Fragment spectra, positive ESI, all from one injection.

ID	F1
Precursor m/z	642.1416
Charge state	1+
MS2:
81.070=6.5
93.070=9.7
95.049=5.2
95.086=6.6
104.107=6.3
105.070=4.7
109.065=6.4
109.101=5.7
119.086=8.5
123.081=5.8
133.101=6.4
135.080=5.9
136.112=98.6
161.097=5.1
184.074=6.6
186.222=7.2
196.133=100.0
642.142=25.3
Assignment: Formula candidates: C25H28N3O17+, score 0.15. Small ions: 136.112 C9H14N+, 135.080 C9H11O+, 123.081 C8H11O+, 119.086 C9H11+, 109.101 C8H13+, 109.065 C7H9O+, 104.107 C5H14NO+, 95.086 C7H11+, 95.049 C6H7O+, 93.070 C7H9+, 81.070 C6H9+. tR 492 s.

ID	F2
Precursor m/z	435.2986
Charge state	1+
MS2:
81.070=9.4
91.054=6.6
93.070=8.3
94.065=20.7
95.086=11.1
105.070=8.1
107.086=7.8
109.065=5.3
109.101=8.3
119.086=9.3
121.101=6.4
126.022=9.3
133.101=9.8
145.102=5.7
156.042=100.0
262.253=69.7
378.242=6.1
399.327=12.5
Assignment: Small ions: 121.101 C9H13+, 119.086 C9H11+, 109.101 C8H13+, 109.065 C7H9O+, 107.086 C8H11+, 105.070 C8H9+, 95.086 C7H11+, 94.065 C6H8N+, 93.070 C7H9+, 91.054 C7H7+, 81.070 C6H9+. tR 493 s.

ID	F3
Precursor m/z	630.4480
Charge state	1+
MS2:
89.060=7.3
93.070=6.4 C7H9+
95.049=6.8 C6H7O+
95.086=5.8 C7H11+
97.065=5.9 C6H9O+
98.096=9.1 C6H12N+
104.107=50.2 C5H14NO+
107.086=8.2 C8H11+
109.065=6.6 C7H9O+
119.086=5.6 C9H11+
124.112=7.2 C8H14N+
132.102=5.8 C6H14NO2+
145.101=6.3
168.139=7.6 C10H18NO+
184.074=8.9
594.427=7.4 C36H56N3O4+ (2 H2O lost)
612.439=20.4 C36H58N3O5+ (H2O lost)
630.447=100.0 C36H60N3O6+ precursor
Assignment: Likely formula C36H59N3O6 ([M+H]+, ion C36H60N3O6+). Confidence 0.71. tR 497 s.

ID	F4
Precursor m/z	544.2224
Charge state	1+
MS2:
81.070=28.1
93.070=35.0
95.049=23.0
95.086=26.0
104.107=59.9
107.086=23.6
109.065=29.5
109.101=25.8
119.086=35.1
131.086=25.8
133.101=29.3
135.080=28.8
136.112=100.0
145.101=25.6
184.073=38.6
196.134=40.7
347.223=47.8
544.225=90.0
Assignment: Small ions: 136.112 C9H14N+, 135.080 C9H11O+, 131.086 C10H11+, 119.086 C9H11+, 109.101 C8H13+, 109.065 C7H9O+, 107.086 C8H11+, 104.107 C5H14NO+, 95.086 C7H11+, 95.049 C6H7O+, 93.070 C7H9+, 81.070 C6H9+. Commonly read as 104.107 (choline), though other structures fit. tR 502 s.

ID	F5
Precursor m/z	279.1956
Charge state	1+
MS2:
95.086=26.0 C7H11+
119.086=30.9 C9H11+
121.101=24.5 C9H13+
145.101=34.3
149.024=58.1
149.096=49.0 C10H13O+
155.107=26.6 C9H15O2+
159.117=40.6 C12H15+
163.112=24.7 C11H15O+
173.133=28.2 C13H17+
191.107=25.7 C12H15O2+ (C5H12O lost)
201.128=25.8 C14H17O+ (C3H10O2 lost)
205.159=27.9 C14H21O+ (C3H6O2 lost)
219.138=47.7 C14H19O2+ (C3H8O lost)
233.154=27.9 C15H21O2+ (C2H6O lost)
247.170=32.5 C16H23O2+ (CH4O lost)
261.149=38.3
279.196=100.0 C17H27O3+ precursor
Assignment: The ion is C17H27O3+. Confidence 1.00. tR 506 s.

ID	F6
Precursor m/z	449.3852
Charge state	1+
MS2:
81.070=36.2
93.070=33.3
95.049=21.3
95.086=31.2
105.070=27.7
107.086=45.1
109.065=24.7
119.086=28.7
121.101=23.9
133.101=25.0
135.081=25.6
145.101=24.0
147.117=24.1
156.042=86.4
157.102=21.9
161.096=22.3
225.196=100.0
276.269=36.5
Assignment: Possibly a dimer of the ion at 225.196. Small ions: 157.102 C12H13+, 147.117 C11H15+, 135.081 C9H11O+, 121.101 C9H13+, 119.086 C9H11+, 109.065 C7H9O+, 107.086 C8H11+, 105.070 C8H9+, 95.086 C7H11+, 95.049 C6H7O+, 93.070 C7H9+, 81.070 C6H9+. tR 507 s.

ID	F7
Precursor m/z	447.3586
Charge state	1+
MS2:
81.070=33.7 C6H9+
84.081=66.4 C5H10N+
93.070=25.6 C7H9+
95.086=25.8 C7H11+
105.070=24.8 C8H9+
107.086=37.6 C8H11+
109.065=30.1 C7H9O+
109.101=31.2 C8H13+
114.092=39.1 C6H12NO+
119.086=28.7 C9H11+
121.101=35.7 C9H13+
133.101=29.3
135.081=29.4 C9H11O+
143.118=100.0 C7H15N2O+
145.101=29.6
173.097=29.0 C12H13O+
211.181=81.6 C12H23N2O+
403.370=46.2 C26H47N2O+ (CO2 lost)
Assignment: Likely formula C27H46N2O3 ([M+H]+, ion C27H47N2O3+). Confidence 0.88. tR 518 s.

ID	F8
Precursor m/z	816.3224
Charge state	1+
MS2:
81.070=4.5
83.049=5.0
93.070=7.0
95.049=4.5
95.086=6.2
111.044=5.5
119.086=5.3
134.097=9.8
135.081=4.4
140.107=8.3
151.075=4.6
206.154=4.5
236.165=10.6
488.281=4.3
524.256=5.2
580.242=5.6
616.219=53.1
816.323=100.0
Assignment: Small ions: 151.075 C9H11O2+, 140.107 C8H14NO+, 135.081 C9H11O+, 134.097 C9H12N+, 119.086 C9H11+, 111.044 C6H7O2+, 95.086 C7H11+, 95.049 C6H7O+, 93.070 C7H9+, 83.049 C5H7O+, 81.070 C6H9+. tR 566 s.

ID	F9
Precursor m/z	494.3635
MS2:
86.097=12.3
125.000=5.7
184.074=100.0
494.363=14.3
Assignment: Formula candidates: C27H53NNaO3S+, score 0.14. Small ions: 86.097 C5H12N+. tR 574 s.

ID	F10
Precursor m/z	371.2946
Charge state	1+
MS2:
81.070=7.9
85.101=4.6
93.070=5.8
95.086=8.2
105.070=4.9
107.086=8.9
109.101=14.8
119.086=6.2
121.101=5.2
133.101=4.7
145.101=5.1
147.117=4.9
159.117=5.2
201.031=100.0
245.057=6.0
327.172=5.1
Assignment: Likely formula C25H38O2 ([M+H]+, ion C25H39O2+). Much of the strong signal is not assigned to this ion. tR 630 s.

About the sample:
Source given for the study: Ocean Environmental Samples
MS platform: Q Exactive
Study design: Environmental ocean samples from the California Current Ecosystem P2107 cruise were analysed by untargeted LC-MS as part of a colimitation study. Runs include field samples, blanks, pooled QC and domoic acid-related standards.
Method: Q Exactive
Study: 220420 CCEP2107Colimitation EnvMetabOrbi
